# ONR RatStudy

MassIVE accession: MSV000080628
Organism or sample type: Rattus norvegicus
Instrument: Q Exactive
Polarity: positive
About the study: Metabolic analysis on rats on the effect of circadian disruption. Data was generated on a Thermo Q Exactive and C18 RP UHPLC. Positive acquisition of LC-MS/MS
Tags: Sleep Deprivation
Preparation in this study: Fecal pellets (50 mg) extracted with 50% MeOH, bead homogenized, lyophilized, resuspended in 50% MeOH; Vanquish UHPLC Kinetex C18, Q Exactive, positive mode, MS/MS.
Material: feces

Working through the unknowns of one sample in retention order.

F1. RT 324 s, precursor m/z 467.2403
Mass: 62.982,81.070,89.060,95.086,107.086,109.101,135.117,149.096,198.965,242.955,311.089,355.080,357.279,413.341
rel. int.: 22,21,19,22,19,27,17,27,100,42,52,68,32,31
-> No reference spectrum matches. Formula: undetermined. Fragments with one fitting formula: 135.117 C10H15+, 109.101 C8H13+, 107.086 C8H11+, 95.086 C7H11+, 89.060 C4H9O2+, 81.070 C6H9+. Possible markers: 89.060 (polyethylene glycol unit).

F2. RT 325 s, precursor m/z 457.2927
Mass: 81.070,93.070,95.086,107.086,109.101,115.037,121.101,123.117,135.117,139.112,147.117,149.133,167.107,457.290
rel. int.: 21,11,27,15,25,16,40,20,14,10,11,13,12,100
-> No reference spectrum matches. Formula candidates: C28H41O5+, score 0.21. Fragments with one fitting formula: 149.133 C11H17+, 147.117 C11H15+, 135.117 C10H15+, 123.117 C9H15+, 109.101 C8H13+, 107.086 C8H11+, 95.086 C7H11+, 93.070 C7H9+, 81.070 C6H9+.

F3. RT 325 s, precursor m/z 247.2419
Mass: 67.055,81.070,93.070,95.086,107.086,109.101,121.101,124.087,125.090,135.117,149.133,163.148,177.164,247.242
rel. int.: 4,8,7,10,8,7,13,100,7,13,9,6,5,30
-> Composition C18H31+; not identified further. Some main peaks are unassigned, so the spectrum may be mixed.

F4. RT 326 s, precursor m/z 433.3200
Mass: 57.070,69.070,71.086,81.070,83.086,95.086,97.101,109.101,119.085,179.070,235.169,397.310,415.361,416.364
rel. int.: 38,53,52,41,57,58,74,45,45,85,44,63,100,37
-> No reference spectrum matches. Formula: undetermined. Fragments with one fitting formula: 119.085 C9H11+, 109.101 C8H13+, 97.101 C7H13+, 95.086 C7H11+, 83.086 C6H11+, 81.070 C6H9+, 71.086 C5H11+, 69.070 C5H9+, 57.070 C4H9+.

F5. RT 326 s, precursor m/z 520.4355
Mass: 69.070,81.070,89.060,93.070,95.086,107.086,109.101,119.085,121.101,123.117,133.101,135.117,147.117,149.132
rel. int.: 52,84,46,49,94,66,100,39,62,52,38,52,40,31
label: C5H9+,C6H9+,-,C7H9+,C7H11+,C8H11+,C8H13+,C9H11+,-,C9H15+,-,C10H15+,C11H15+,C11H17+
-> Best ion formula, uncertain: C32H58NO4+. This scan alone may not settle the call.

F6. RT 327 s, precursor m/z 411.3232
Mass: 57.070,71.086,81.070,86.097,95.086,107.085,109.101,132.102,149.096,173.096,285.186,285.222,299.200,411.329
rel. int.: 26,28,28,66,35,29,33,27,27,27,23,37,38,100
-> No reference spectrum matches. Formula candidates: C23H43N2O4+, score 0.08. Fragments with one fitting formula: 109.101 C8H13+, 107.085 C8H11+, 95.086 C7H11+, 86.097 C5H12N+, 81.070 C6H9+, 71.086 C5H11+, 57.070 C4H9+. Possible markers: 86.097 (leucine or isoleucine immonium).

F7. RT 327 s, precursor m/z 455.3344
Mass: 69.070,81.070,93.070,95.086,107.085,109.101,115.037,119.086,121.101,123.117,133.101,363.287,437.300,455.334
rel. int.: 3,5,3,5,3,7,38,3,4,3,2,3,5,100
label: C5H9+,C6H9+,C7H9+,C7H11+,C8H11+,C8H13+,C3H8NaO3+,C9H11+,-,C9H15+,-,C21H40NaO3+ (loss of C3H8O3),-,C24H48NaO6+ (precursor)
-> Best ion formula, uncertain: C24H48NaO6+. This scan alone may not settle the call.

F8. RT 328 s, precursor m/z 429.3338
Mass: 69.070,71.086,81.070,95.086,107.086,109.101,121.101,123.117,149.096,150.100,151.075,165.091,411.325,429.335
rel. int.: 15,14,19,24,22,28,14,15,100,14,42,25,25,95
label: C5H9+,C5H11+,C6H9+,C7H11+,C8H11+,C8H13+,-,C9H15+,C10H13O+,-,C9H11O2+,C10H13O2+,C28H43O2+ (loss of H2O),C28H45O3+ (precursor)
-> Best ion formula, uncertain: C28H45O3+.
